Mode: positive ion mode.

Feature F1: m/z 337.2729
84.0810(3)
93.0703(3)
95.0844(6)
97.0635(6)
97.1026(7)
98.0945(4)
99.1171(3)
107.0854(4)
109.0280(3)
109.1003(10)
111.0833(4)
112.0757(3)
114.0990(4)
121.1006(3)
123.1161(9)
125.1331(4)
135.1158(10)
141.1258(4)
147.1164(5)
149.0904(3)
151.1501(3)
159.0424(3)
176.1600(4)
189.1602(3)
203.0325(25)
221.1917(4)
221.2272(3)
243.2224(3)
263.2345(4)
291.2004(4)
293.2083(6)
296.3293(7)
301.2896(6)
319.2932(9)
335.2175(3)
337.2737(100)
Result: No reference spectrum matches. Formula: undetermined. By mass alone: 147.1164 C11H15+, 125.1331 C9H17+, 121.1006 C9H13+, 107.0854 C8H11+, 99.1171 C7H15+, 93.0703 C7H9+, 84.0810 C5H10N+. Retention 7.1 min.

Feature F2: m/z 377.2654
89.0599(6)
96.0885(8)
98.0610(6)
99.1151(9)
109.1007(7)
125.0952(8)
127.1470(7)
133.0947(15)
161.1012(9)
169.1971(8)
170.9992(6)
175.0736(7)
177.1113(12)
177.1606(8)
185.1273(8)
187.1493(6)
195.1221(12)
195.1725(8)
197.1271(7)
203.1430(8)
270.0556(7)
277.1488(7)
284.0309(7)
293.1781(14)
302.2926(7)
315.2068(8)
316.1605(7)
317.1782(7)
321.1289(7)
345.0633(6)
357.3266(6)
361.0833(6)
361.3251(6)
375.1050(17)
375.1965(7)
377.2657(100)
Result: Composition C21H38NaO4+; not identified further. This ion alone may not settle the call. Retention 7.2 min.

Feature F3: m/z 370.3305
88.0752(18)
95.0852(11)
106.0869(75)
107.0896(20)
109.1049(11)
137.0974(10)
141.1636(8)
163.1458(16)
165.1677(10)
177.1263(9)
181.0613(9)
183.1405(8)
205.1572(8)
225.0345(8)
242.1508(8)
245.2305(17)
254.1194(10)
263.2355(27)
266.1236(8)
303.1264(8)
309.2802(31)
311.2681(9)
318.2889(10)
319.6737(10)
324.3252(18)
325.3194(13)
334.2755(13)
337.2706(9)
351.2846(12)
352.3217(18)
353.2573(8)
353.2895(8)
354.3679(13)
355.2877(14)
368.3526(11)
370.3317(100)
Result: Composition C22H44NO3+; not identified further. Retention 7.0 min.

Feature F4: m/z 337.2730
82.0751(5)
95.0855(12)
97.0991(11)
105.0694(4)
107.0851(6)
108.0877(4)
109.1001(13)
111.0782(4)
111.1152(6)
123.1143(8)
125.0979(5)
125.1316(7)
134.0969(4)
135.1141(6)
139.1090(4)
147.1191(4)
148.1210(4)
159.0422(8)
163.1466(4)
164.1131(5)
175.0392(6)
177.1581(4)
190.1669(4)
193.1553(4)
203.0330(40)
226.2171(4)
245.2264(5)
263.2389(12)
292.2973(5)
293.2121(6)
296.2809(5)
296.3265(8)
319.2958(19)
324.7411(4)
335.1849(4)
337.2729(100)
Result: Tentative composition C21H37O3+. Retention 7.1 min.

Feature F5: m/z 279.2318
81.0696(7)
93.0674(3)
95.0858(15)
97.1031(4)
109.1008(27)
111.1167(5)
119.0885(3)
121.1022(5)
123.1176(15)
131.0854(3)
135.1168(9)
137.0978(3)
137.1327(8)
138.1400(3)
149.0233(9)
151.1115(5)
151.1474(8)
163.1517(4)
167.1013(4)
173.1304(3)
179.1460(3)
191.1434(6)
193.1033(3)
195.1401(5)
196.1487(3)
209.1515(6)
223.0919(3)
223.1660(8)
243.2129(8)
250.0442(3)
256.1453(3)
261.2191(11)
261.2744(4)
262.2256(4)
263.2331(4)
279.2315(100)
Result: Composition C18H31O2+; not identified further. Retention 7.2 min.

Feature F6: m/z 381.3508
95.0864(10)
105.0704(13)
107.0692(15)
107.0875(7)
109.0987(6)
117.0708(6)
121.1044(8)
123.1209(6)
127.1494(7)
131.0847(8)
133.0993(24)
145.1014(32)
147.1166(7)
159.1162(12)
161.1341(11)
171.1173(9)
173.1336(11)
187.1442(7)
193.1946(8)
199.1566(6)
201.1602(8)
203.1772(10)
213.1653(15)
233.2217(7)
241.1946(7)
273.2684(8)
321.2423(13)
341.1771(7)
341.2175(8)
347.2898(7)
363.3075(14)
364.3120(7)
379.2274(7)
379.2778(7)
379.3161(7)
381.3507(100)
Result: Tentative composition C28H45+. Retention 7.0 min.

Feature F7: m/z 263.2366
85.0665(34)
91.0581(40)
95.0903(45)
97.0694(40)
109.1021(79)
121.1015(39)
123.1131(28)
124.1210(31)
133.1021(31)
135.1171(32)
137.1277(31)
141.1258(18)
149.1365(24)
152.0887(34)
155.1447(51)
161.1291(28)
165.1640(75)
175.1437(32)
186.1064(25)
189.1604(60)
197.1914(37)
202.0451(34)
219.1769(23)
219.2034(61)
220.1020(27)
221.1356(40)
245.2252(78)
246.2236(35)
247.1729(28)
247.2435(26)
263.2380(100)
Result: Composition C18H31O+; not identified further. Much of the strong signal is not assigned to this ion. Retention 7.1 min.

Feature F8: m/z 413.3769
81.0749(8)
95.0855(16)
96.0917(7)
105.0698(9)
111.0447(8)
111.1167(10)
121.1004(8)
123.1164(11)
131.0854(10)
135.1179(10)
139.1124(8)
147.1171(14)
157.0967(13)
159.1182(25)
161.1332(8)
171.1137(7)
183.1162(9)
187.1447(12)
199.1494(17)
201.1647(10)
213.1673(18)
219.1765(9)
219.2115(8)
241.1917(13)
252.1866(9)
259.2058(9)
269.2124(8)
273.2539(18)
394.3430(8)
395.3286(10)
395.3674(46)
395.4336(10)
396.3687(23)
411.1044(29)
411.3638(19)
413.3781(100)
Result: Composition C29H49O+; not identified further. Retention 7.1 min.

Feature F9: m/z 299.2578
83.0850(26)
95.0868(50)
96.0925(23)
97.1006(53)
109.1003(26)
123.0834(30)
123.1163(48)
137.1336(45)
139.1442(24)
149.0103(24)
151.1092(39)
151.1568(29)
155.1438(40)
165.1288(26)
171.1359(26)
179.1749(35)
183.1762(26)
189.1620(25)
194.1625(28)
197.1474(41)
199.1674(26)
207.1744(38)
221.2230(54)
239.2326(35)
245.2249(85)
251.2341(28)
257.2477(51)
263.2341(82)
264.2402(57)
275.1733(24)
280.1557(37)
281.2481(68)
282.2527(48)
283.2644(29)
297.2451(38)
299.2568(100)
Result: Composition C18H35O3+; not identified further. Retention 7.0 min.

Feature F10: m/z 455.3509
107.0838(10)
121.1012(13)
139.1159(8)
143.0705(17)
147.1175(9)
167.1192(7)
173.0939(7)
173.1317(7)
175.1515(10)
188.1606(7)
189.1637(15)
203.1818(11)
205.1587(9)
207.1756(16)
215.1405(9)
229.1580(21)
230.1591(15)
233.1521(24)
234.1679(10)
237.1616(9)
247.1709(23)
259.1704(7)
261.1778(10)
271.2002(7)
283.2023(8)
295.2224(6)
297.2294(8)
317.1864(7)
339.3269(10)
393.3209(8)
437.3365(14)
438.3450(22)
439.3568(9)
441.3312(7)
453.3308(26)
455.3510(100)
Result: Tentative composition C30H47O3+. Retention 7.2 min.

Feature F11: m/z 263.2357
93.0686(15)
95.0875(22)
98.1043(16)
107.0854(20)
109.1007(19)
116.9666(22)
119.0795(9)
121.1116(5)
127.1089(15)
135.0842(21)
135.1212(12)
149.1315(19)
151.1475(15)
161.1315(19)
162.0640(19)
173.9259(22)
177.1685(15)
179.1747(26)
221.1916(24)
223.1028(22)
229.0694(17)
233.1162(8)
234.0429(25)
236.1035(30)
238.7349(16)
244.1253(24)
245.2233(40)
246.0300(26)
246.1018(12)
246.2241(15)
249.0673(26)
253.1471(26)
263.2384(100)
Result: Tentative composition C18H31O+. This scan alone may not settle the call. Much of the strong signal is not assigned to this ion. Retention 7.2 min.

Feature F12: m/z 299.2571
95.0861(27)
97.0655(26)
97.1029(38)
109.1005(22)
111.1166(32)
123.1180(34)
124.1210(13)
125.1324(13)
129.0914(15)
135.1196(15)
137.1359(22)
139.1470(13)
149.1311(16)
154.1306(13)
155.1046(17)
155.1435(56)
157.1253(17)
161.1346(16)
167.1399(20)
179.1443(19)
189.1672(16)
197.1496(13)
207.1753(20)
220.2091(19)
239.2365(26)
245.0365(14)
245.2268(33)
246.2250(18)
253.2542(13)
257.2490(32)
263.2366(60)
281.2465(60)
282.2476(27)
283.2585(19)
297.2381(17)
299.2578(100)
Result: Composition C18H35O3+; not identified further. Retention 7.0 min.

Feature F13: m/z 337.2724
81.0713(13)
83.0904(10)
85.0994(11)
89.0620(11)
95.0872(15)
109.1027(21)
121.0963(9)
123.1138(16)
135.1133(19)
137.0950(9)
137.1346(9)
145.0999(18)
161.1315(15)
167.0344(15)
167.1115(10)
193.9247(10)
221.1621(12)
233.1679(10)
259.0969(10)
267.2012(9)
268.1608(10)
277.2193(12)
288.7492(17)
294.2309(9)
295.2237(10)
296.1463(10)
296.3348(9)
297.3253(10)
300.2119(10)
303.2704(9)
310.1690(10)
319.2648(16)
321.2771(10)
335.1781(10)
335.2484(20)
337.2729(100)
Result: Tentative composition C21H37O3+. This scan alone may not settle the call. Much of the strong signal is not assigned to this ion. Retention 7.1 min.

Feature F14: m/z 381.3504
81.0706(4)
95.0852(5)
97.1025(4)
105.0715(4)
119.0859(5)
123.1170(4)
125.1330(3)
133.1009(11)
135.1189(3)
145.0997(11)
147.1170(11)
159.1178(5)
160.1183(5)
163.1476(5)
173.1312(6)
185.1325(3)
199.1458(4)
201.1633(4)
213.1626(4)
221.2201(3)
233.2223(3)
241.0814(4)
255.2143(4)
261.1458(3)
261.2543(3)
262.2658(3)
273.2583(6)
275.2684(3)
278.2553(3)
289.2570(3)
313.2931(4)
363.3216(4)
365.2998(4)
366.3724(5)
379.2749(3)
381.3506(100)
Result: Tentative composition C28H45+. Retention 7.1 min.

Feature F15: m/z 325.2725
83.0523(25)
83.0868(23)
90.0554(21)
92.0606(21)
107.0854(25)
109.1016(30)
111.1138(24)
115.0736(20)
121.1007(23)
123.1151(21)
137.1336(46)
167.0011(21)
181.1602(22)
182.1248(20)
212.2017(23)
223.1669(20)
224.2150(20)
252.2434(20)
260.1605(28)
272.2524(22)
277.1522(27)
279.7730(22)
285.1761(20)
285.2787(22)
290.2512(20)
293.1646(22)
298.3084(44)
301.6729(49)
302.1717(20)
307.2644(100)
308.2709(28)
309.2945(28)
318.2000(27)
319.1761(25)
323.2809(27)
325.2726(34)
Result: Tentative composition C20H37O3+. Much of the strong signal is not assigned to this ion. Retention 7.2 min.

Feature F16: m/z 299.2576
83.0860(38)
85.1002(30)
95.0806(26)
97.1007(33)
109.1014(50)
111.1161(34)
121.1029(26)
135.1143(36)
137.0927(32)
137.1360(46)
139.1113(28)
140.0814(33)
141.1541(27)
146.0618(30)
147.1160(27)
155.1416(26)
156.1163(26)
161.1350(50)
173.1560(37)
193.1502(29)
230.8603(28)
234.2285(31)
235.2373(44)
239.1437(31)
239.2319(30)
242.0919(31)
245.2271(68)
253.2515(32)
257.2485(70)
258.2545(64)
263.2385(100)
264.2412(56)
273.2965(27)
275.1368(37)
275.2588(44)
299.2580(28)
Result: Composition C18H35O3+; not identified further. Retention 7.2 min.

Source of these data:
Species: Homo sapiens
Acquired on: maXis
Material: skin of right hand
Data set: Amazon urbanization skin and environmental samples
